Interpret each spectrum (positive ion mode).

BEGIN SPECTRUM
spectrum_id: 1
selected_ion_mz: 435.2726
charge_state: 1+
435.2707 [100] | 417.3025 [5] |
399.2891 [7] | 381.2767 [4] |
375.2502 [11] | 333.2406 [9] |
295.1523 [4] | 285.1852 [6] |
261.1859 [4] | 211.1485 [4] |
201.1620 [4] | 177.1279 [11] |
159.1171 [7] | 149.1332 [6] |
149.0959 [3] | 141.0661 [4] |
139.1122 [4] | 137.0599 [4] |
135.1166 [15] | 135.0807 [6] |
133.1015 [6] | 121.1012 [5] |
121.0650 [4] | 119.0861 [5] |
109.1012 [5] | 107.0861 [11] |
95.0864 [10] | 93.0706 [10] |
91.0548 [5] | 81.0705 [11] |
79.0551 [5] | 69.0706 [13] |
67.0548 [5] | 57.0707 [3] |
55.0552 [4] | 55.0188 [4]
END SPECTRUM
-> Best ion formula, uncertain: C23H40NaO6+. A better scan would help confirm this. Confidence 0.71. Observed at 5.0 min.

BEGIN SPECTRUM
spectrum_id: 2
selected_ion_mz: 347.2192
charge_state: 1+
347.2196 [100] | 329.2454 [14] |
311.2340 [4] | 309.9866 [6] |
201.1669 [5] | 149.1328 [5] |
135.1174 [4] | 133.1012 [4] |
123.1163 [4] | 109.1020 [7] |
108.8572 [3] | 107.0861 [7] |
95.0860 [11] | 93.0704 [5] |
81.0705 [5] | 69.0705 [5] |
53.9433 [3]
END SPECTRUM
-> Best ion formula, uncertain: C19H32NaO4+. This ion alone may not settle the call. Confidence 0.81. Observed at 5.1 min.

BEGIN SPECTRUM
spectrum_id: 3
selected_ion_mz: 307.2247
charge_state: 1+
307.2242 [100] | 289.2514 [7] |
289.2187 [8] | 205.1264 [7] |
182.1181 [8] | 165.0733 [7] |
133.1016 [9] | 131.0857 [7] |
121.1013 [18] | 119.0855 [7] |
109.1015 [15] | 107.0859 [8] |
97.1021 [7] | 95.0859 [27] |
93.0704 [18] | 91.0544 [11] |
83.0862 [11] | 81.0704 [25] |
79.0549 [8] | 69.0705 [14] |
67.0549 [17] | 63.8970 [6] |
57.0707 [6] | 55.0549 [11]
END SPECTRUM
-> By mass alone: 109.1015 C8H13+, 95.0859 C7H11+, 93.0704 C7H9+, 83.0862 C6H11+, 81.0704 C6H9+, 69.0705 C5H9+, 67.0549 C5H7+, 55.0549 C4H7+. Observed at 5.1 min.

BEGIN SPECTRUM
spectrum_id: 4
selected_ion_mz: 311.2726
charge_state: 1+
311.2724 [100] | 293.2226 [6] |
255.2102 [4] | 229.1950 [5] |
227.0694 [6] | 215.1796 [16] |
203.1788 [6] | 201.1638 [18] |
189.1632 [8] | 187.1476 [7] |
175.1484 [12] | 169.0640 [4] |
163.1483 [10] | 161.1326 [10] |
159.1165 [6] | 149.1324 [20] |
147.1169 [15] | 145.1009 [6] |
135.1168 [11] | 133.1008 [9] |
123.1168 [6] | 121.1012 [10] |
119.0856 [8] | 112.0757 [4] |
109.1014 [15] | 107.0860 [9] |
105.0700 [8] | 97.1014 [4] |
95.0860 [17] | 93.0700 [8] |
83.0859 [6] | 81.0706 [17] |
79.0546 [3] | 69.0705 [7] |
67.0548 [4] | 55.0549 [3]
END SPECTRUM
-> Neutral losses: C4H8 to 255.2102. By mass alone: 163.1483 C12H19+, 161.1326 C12H17+, 149.1324 C11H17+, 147.1169 C11H15+, 135.1168 C10H15+, 109.1014 C8H13+, 95.0860 C7H11+, 81.0706 C6H9+. Observed at 4.9 min.

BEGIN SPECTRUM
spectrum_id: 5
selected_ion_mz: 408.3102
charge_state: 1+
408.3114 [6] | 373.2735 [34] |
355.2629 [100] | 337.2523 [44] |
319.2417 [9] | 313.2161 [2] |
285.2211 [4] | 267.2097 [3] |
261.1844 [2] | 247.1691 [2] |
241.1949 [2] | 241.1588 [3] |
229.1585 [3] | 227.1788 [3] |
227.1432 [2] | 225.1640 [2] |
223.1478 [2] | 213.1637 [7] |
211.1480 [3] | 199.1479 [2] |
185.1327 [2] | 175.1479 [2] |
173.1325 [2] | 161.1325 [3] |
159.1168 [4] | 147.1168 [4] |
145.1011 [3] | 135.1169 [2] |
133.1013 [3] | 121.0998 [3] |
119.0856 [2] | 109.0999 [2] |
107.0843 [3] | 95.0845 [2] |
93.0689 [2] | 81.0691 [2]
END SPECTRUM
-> Tentatively 7alpha-hydroxy-3-oxo-5beta-cholan-24-oate, CC(CCC(=O)O)C1CCC2C3C(O)CC4CC(=O)CCC4(C)C3CCC12C or a related isomer (C24H38O4, [M+NH4]+). Confidence 0.68. Observed at 4.9 min.
Chance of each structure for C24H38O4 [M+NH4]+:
- Apocholic acid, CC(CCC(=O)O)C1CCC2=C3CCC4CC(O)CCC4(C)C3CC(O)C21C, p=0.30
- 7alpha-hydroxy-3-oxo-5beta-cholan-24-oate, CC(CCC(=O)O)C1CCC2C3C(O)CC4CC(=O)CCC4(C)C3CCC12C, p=0.12
- none of these, p=0.58

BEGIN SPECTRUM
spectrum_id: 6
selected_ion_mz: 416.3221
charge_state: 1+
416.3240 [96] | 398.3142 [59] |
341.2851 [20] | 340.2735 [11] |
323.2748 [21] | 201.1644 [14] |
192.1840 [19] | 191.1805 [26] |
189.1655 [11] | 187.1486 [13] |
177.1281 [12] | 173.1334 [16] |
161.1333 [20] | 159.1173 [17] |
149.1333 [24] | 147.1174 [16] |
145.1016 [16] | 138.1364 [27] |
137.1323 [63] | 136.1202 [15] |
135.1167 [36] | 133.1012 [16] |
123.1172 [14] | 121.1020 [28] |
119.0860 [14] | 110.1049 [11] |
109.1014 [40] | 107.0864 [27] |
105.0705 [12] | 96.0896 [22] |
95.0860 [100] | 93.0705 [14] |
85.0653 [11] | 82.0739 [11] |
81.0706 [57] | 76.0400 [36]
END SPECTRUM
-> Best ion formula, uncertain: C27H43O3+. What was isolated is the M+1 isotope of that ion. Confidence 0.65. Observed at 5.1 min.

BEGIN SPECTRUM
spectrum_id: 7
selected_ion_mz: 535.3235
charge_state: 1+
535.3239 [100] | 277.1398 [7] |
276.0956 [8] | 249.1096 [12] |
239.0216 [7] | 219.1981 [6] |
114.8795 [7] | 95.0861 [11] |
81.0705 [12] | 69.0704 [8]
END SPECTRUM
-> Fragments: 249.1096 C12H18NaO4+, 95.0861 C7H11+, 81.0705 C6H9+, 69.0704 C5H9+. Best ion formula, uncertain: C28H48NaO8+. Confidence 0.81. Observed at 4.8 min.

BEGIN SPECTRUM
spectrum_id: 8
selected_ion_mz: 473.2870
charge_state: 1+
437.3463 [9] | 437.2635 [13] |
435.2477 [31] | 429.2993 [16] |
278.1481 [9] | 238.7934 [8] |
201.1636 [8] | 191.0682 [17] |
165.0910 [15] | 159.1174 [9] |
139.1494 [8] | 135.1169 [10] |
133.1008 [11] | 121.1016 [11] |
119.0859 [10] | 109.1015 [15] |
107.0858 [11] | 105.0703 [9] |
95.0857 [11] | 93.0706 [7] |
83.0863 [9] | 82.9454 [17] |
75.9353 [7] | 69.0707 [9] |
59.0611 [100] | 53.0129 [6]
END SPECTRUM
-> Neutral losses: CO2 to 429.2993. By mass alone: 135.1169 C10H15+, 133.1008 C10H13+, 121.1016 C9H13+, 119.0859 C9H11+, 109.1015 C8H13+, 107.0858 C8H11+, 95.0857 C7H11+, 59.0611 C2H7N2+. Observed at 4.7 min.

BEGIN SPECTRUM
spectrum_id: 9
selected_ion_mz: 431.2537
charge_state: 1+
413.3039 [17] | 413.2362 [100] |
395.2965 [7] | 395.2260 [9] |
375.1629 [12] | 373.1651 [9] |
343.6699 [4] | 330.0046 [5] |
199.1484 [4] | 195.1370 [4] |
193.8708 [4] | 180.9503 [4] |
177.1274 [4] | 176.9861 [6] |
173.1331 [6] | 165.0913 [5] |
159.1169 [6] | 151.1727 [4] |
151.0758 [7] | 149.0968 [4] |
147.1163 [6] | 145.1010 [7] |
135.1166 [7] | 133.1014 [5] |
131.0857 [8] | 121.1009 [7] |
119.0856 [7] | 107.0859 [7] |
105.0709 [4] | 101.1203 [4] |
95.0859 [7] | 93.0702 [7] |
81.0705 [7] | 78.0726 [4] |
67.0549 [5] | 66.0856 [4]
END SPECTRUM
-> Best ion formula, uncertain: C24H35N2O5+. Much of the strong signal is not assigned to this ion. Observed at 4.9 min.

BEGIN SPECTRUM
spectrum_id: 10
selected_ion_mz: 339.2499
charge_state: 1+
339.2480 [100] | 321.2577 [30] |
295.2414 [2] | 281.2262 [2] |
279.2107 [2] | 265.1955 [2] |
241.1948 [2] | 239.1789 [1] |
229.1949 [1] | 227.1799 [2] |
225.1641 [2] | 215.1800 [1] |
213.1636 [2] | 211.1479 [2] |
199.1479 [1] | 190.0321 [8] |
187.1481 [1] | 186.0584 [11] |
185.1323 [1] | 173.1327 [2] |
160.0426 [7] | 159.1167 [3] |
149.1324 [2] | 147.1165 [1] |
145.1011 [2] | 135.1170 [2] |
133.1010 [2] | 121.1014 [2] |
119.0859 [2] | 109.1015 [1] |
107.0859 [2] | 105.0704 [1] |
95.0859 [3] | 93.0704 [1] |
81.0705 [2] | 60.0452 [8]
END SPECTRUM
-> By mass alone: 135.1170 C10H15+, 133.1010 C10H13+, 121.1014 C9H13+, 119.0859 C9H11+, 107.0859 C8H11+, 95.0859 C7H11+, 81.0705 C6H9+, 60.0452 C2H6NO+. Observed at 5.0 min.

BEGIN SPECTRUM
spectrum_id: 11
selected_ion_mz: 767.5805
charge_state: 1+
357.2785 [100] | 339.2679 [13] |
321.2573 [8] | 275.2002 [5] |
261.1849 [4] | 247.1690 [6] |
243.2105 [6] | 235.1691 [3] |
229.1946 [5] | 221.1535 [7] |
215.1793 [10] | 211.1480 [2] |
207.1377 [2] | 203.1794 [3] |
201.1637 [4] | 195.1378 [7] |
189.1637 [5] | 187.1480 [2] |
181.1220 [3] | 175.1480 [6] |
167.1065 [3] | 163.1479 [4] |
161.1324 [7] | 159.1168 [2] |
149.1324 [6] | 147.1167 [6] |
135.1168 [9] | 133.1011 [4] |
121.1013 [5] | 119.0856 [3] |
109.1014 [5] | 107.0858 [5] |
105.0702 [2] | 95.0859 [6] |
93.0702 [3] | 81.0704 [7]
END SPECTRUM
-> Fragments: 357.2785 C24H37O2+, 339.2679 C24H35O+, 215.1793 C16H23+. Tentatively CC(CCC(=O)OC1CCC2(C)C(CCC3C2CC(O)C2(C)C(C(C)CCC(=O)O)CCC32)C1)C1CCC2C3CCC4CC(O)CCC4(C)C3CC(O)C12C or a related isomer (C48H78O7, [M+H]+). Confidence 0.51. Observed at 4.9 min.

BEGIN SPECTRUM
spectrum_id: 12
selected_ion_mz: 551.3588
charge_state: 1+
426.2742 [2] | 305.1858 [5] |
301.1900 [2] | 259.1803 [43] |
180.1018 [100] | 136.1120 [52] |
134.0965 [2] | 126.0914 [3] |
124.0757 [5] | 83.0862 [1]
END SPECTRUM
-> Candidate ion formulas, none certain: C32H47N4O4+ 0.18. By mass alone: 136.1120 C9H14N+, 124.0757 C7H10NO+. Observed at 4.9 min.

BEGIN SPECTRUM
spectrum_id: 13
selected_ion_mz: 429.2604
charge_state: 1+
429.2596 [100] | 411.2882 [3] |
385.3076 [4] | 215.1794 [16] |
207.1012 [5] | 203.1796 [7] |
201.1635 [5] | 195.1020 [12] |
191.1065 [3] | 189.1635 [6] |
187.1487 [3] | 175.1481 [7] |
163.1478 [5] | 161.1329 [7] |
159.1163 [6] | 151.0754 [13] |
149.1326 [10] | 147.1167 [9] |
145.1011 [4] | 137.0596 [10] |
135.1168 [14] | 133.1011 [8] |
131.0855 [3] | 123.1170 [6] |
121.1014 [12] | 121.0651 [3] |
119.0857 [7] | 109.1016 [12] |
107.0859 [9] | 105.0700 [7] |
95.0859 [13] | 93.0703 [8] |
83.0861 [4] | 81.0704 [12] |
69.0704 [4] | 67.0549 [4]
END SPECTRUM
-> Best ion formula, uncertain: C24H38NaO5+. This ion alone may not settle the call. Confidence 0.56. Observed at 4.8 min.

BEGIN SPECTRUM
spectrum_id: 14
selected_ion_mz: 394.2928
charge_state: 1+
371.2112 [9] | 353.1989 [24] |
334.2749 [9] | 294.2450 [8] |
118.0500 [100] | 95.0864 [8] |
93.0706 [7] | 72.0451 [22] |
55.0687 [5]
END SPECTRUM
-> By mass alone: 118.0500 C4H8NO3+, 93.0706 C7H9+, 72.0451 C3H6NO+. Observed at 4.8 min.

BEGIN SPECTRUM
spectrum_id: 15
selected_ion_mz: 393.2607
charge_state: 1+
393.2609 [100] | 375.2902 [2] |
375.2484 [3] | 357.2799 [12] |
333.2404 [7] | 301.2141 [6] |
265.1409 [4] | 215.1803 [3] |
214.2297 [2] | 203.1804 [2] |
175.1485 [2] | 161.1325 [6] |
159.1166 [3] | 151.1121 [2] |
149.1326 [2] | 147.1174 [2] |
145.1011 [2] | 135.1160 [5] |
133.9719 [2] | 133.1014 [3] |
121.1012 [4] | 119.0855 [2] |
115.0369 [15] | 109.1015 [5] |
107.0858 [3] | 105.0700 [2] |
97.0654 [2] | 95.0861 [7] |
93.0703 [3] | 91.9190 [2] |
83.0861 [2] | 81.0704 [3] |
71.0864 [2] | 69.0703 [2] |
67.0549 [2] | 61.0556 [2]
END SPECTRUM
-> Best ion formula, uncertain: C21H38NaO5+. A better scan would help confirm this. Confidence 0.72. Observed at 5.0 min.
Chance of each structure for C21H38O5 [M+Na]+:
- 1,4r-diacetoxy-2r-hydroxy-n-heptadeca-16-ene, C=CCCCCCCCCCCCC(CC(O)COC(C)=O)OC(C)=O, p=0.05
- 1,2r-diacetoxy-4r-hydroxy-n-heptadeca-16-ene, C=CCCCCCCCCCCCC(O)CC(COC(C)=O)OC(C)=O, p=0.03
- none of these, p=0.92

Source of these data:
Sample origin: Homo sapiens
Acquired on: Q Exactive
Method: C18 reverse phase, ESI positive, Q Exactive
Extract: methanol-water (1:1)
Time: visit T3
Material: feces
Clinical group: rheumatoid arthritis
Treatment: anti-inflammatory diet
Data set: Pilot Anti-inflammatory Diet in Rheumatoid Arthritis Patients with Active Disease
Tags: rheumatoid arthritis, diet
MassIVE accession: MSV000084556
